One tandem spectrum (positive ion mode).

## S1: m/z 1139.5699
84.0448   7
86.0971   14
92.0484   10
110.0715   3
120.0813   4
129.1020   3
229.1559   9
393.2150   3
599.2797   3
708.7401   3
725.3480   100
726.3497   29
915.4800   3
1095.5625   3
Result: Low-mass fragments fit 86.0971 C5H12N+, 84.0448 C4H6NO+. No formula scored well. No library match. RT 9.9 min.

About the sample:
Organism: Nostoc punctiforme
Mass spectrometer: Q Exactive
Preparation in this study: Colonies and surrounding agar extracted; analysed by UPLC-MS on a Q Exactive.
This injection: extract: colony and surrounding agar; strain: ATCC 29133 (PCC 73102); genotype: wild type
Data set: Nostoc punctiforme ATCC 29133
Repository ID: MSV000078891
